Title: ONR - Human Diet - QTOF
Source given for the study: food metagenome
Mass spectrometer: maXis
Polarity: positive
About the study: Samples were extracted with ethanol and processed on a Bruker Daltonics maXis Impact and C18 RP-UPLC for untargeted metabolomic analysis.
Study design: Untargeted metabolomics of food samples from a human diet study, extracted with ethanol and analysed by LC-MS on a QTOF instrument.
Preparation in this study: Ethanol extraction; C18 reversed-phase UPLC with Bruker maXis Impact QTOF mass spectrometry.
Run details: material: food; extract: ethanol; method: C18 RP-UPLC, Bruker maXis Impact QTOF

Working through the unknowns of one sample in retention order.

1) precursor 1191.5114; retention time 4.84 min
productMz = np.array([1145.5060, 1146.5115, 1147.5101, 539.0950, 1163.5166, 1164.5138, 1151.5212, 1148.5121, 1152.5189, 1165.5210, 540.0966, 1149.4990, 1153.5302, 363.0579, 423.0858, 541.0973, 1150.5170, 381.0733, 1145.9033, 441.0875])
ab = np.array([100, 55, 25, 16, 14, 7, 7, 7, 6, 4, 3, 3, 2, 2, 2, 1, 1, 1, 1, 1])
Losses from the precursor: CO to 1163.5166, CH2O2 to 1145.5060. No confident formula. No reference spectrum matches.

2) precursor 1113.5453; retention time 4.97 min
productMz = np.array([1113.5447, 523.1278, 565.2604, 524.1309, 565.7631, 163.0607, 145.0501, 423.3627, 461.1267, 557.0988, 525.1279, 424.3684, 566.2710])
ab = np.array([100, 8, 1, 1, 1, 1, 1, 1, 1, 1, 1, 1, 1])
Best ion formula, uncertain: C53H86NaO23+.

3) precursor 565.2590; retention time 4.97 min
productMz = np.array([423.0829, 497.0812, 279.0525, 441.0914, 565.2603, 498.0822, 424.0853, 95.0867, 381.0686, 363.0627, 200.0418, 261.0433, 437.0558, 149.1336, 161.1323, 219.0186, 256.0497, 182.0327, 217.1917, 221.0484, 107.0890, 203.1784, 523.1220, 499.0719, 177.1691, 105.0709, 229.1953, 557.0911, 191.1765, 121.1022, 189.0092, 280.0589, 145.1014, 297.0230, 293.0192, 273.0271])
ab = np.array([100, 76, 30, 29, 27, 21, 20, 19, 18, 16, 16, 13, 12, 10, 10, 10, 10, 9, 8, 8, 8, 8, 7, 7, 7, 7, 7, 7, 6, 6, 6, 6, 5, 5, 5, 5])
Fragments with one fitting formula: 161.1323 C12H17+, 145.1014 C11H13+. No confident formula. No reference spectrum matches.
